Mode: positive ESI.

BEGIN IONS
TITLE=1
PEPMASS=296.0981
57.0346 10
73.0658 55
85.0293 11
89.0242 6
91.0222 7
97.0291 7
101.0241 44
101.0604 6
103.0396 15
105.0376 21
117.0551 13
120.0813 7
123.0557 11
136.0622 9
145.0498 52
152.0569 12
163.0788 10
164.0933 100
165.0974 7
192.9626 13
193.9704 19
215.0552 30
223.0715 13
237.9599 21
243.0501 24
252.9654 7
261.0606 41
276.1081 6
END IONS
Tentative composition C10H18NO9+. This scan alone may not settle the call. RT 1.6 min.
Annotated peaks: 261.0606 = C10H13O8+ (H2O + NH3 lost); 243.0501 = C10H11O7+ (2 H2O + NH3 lost); 215.0552 = C9H11O6+ (CH7NO3 lost); 193.9704 = C4H2O9+•; 164.0933 = C6H14NO4+ (C4H4O5 lost); 145.0498 = C6H9O4+ (C4H9NO5 lost); 117.0551 = C5H9O3+ (C5H9NO6 lost); 103.0396 = C4H7O3+ (C6H11NO6 lost); 101.0604 = C5H9O2+ (C5H9NO7 lost); 101.0241 = C4H5O3+ (C6H13NO6 lost); 97.0291 = C5H5O2+ (C5H13NO7 lost); 89.0242 = C3H5O3+; 85.0293 = C4H5O2+; 73.0658 = C4H9O+; 57.0346 = C3H5O+

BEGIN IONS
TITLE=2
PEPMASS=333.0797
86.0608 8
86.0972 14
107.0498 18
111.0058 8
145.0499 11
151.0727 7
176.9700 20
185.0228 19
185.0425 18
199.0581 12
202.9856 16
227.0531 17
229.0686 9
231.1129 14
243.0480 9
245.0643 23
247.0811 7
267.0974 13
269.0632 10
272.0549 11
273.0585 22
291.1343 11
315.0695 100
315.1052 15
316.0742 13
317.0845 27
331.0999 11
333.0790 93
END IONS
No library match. No confident formula. Neutral losses: H2O to 315.0695. Fragments with one fitting formula: 107.0498 C7H7O+, 86.0972 C5H12N+, 86.0608 C4H8NO+. RT 1.7 min.

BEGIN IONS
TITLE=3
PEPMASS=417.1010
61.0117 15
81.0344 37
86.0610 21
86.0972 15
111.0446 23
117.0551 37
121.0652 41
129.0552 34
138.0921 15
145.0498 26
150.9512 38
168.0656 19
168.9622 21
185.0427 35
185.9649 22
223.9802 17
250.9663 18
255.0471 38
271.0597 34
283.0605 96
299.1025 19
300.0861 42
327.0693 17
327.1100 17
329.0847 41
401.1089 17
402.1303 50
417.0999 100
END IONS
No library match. No confident formula. Fragments with one fitting formula: 138.0921 C8H12NO+, 129.0552 C6H9O3+, 121.0652 C8H9O+, 117.0551 C5H9O3+, 111.0446 C6H7O2+, 86.0972 C5H12N+, 86.0610 C4H8NO+, 81.0344 C5H5O+. RT 1.7 min.

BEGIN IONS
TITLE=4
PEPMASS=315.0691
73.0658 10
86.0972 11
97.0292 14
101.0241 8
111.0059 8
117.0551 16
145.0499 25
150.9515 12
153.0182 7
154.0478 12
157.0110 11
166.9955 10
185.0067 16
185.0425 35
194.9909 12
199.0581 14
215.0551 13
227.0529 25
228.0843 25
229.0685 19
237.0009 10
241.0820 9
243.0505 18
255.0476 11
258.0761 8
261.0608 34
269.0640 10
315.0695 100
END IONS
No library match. No confident formula. Neutral losses: CH2O2 to 269.0640, C6H10O5 to 153.0182. Fragments with one fitting formula: 117.0551 C5H9O3+, 101.0241 C4H5O3+, 97.0292 C5H5O2+, 86.0972 C5H12N+. RT 1.7 min.

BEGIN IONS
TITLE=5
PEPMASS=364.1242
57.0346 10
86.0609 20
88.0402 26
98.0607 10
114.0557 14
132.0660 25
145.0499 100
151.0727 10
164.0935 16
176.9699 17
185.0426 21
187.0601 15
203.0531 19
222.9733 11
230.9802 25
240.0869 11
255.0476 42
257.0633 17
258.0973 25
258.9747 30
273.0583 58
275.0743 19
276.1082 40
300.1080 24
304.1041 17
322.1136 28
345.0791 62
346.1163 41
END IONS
Tentative composition C14H22NO10+. This scan alone may not settle the call. RT 1.7 min.

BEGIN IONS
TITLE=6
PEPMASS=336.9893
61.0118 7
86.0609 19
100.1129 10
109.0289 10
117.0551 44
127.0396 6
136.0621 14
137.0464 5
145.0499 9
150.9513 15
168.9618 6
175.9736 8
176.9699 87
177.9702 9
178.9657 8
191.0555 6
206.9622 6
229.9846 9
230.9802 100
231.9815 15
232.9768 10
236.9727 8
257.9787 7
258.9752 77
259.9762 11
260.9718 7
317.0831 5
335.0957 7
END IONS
Likely inorganic or metal-containing ion. RT 1.7 min.

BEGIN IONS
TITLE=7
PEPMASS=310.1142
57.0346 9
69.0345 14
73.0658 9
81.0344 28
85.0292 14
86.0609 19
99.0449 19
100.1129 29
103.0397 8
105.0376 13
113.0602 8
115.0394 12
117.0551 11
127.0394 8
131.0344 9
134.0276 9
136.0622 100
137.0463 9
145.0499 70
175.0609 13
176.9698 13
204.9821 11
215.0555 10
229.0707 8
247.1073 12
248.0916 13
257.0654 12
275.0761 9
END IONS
Tentative composition C12H16N5O5+. This scan alone may not settle the call. RT 1.7 min.
Annotated peaks: 248.0916 = C11H12N4O3+•; 247.1073 = C11H13N5O2+•; 175.0609 = C7H11O5+ (C5H5N5 lost); 145.0499 = C6H9O4+ (C6H7N5O lost); 137.0463 = C5H5N4O+ (C7H11NO4 lost); 136.0622 = C5H6N5+ (C7H10O5 lost); 131.0344 = C5H7O4+ (C7H9N5O lost); 127.0394 = C6H7O3+ (C6H9N5O2 lost); 117.0551 = C5H9O3+ (C7H7N5O2 lost); 115.0394 = C5H7O3+ (C7H9N5O2 lost); 113.0602 = C6H9O2+ (C6H7N5O3 lost); 103.0397 = C4H7O3+; 99.0449 = C5H7O2+; 86.0609 = C4H8NO+; 85.0292 = C4H5O2+; 81.0344 = C5H5O+; 73.0658 = C4H9O+; 69.0345 = C4H5O+; 57.0346 = C3H5O+
Structure candidates for C12H15N5O5 [M+H]+, most likely first: CC(=O)OCC1OC(n2cnc3c(N)ncnc32)C(O)C1O (0.09); CC(=O)OC1C(O)C(CO)OC1n1cnc2c(N)ncnc21 (0.07); CC(=O)OC1C(CO)OC(n2cnc3c(N)ncnc32)C1O (0.03); not listed (0.81)

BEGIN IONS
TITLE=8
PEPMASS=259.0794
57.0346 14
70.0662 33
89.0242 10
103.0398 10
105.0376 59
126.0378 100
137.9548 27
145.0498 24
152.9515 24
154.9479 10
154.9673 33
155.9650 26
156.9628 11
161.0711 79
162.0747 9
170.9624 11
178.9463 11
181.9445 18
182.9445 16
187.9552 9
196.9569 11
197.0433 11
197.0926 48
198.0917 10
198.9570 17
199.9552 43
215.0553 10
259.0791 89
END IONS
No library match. No confident formula. Fragments with one fitting formula: 103.0398 C4H7O3+, 89.0242 C3H5O3+. RT 1.7 min.

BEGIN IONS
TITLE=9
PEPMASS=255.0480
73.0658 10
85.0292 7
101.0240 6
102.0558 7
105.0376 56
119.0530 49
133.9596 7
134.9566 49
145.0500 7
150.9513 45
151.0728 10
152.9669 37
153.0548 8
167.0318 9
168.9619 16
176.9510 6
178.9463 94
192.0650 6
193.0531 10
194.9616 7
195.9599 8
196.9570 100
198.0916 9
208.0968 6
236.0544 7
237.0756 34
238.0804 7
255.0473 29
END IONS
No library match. No confident formula. Fragments with one fitting formula: 102.0558 C4H8NO2+, 101.0240 C4H5O3+, 85.0292 C4H5O2+. RT 1.7 min.

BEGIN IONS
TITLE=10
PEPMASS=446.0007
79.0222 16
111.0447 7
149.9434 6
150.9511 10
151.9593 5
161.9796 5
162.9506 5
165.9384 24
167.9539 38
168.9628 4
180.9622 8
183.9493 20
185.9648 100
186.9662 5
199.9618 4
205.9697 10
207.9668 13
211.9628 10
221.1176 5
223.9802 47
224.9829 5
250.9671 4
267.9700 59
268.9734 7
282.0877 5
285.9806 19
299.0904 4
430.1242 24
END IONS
Likely inorganic or metal-containing ion. RT 1.7 min.

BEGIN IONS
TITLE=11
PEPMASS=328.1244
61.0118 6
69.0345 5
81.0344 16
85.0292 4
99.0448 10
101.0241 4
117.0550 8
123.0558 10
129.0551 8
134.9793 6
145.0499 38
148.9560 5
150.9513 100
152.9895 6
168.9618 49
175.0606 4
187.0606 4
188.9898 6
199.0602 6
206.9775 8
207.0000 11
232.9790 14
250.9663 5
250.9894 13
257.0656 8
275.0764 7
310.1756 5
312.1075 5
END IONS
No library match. No confident formula. Fragments with one fitting formula: 129.0551 C6H9O3+, 123.0558 C6H7N2O+, 117.0550 C5H9O3+, 99.0448 C5H7O2+, 81.0344 C5H5O+. RT 1.7 min.

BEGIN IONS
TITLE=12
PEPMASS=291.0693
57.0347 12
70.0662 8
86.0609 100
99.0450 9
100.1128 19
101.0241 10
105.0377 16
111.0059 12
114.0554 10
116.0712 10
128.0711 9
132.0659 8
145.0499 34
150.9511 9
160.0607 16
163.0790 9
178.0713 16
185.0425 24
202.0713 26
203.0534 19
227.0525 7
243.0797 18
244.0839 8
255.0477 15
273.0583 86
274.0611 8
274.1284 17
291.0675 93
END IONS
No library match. No confident formula. Neutral losses: C6H12O6 to 111.0059. Fragments with one fitting formula: 132.0659 C5H10NO3+, 128.0711 C6H10NO2+, 116.0712 C5H10NO2+, 114.0554 C5H8NO2+, 101.0241 C4H5O3+, 99.0450 C5H7O2+, 86.0609 C4H8NO+. RT 1.8 min.

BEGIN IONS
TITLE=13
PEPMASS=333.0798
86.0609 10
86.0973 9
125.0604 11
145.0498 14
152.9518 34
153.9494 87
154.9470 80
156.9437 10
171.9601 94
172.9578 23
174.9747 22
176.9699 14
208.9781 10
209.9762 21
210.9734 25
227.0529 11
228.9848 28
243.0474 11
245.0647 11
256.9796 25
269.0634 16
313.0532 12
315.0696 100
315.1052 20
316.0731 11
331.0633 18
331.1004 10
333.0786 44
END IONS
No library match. No confident formula. Neutral losses: H2O to 315.0696. Fragments with one fitting formula: 125.0604 C7H9O2+, 86.0973 C5H12N+, 86.0609 C4H8NO+. RT 1.8 min.

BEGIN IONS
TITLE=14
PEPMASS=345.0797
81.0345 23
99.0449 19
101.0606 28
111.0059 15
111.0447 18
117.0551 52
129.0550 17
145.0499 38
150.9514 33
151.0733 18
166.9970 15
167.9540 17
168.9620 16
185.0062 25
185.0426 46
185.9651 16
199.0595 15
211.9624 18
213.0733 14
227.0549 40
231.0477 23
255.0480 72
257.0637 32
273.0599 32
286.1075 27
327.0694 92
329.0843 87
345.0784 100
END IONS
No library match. No confident formula. Neutral losses: H2O to 327.0694. Fragments with one fitting formula: 129.0550 C6H9O3+, 117.0551 C5H9O3+, 111.0447 C6H7O2+, 101.0606 C5H9O2+, 99.0449 C5H7O2+, 81.0345 C5H5O+. RT 1.8 min.

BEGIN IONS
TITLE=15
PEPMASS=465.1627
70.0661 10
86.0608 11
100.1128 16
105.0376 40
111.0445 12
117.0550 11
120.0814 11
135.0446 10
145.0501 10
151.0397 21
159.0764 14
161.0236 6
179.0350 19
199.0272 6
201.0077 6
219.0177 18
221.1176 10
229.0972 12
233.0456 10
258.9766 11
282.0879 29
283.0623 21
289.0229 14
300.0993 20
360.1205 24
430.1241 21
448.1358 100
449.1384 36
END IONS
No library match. No confident formula. Fragments with one fitting formula: 159.0764 C6H11N2O3+, 145.0501 C6H9O4+, 120.0814 C8H10N+, 117.0550 C5H9O3+, 111.0445 C6H7O2+, 100.1128 C6H14N+, 86.0608 C4H8NO+. RT 1.8 min.

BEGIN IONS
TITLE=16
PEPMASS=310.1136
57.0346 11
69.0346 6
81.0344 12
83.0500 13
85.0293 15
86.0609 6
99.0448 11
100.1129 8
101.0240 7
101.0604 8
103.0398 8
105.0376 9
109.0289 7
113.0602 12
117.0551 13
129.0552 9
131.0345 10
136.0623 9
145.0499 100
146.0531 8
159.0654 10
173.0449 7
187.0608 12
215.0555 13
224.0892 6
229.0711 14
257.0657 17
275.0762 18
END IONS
C11H20NO9+; most likely C11H16O9 as [M+NH4]+. No structure assigned. This ion alone may not settle the call. RT 1.9 min.
Annotated peaks: 275.0762 = C11H15O8+ (H2O + NH3 lost); 257.0657 = C11H13O7+ (2 H2O + NH3 lost); 229.0711 = C10H13O6+ (CH7NO3 lost); 215.0555 = C9H11O6+ (C2H9NO3 lost); 187.0608 = C8H11O5+ (C3H9NO4 lost); 173.0449 = C7H9O5+ (C4H11NO4 lost); 159.0654 = C7H11O4+ (C4H9NO5 lost); 145.0499 = C6H9O4+ (C5H11NO5 lost); 131.0345 = C5H7O4+ (C6H13NO5 lost); 129.0552 = C6H9O3+ (C5H11NO6 lost); 117.0551 = C5H9O3+ (C6H11NO6 lost); 113.0602 = C6H9O2+ (C5H11NO7 lost); 109.0289 = C6H5O2+; 103.0398 = C4H7O3+; 101.0604 = C5H9O2+; 101.0240 = C4H5O3+; 99.0448 = C5H7O2+; 85.0293 = C4H5O2+; 83.0500 = C5H7O+; 81.0344 = C5H5O+; 69.0346 = C4H5O+; 57.0346 = C3H5O+

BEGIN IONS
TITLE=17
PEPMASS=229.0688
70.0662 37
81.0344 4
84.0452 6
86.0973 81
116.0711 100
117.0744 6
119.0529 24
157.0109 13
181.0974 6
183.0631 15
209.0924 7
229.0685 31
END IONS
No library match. No confident formula. Neutral losses: CH2O2 to 183.0631. Fragments with one fitting formula: 84.0452 C4H6NO+. RT 1.9 min.

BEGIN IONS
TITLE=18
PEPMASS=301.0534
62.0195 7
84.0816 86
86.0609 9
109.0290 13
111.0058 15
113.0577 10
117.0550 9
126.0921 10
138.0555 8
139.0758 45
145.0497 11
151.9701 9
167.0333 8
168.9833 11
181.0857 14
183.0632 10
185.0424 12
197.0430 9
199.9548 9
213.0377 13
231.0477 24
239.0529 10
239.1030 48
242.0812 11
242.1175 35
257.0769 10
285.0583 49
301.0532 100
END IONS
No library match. No confident formula. Fragments with one fitting formula: 138.0555 C7H8NO2+, 117.0550 C5H9O3+, 109.0290 C6H5O2+, 86.0609 C4H8NO+, 84.0816 C5H10N+. RT 1.9 min.

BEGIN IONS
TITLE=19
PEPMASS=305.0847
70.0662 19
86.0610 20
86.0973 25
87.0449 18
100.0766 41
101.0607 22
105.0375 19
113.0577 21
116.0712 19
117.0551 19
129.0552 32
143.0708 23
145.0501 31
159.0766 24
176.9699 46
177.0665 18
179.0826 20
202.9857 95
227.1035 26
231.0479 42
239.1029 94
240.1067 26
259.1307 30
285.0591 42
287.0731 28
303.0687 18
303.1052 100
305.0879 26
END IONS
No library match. No confident formula. Fragments with one fitting formula: 159.0766 C6H11N2O3+, 145.0501 C6H9O4+, 129.0552 C6H9O3+, 117.0551 C5H9O3+, 116.0712 C5H10NO2+, 101.0607 C5H9O2+, 100.0766 C5H10NO+, 87.0449 C4H7O2+, 86.0973 C5H12N+, 86.0610 C4H8NO+. RT 1.9 min.

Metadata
Sample origin: Fusarium fujikuroi
Instrument: Q Exactive
Sample metadata: treatment: conditioned medium of R. solanacearum GMI1000 (ralsolamycin producer); medium: high-nitrogen ICI medium (60 mM NH4NO3); material: culture extract
Data set: Fusarium
MassIVE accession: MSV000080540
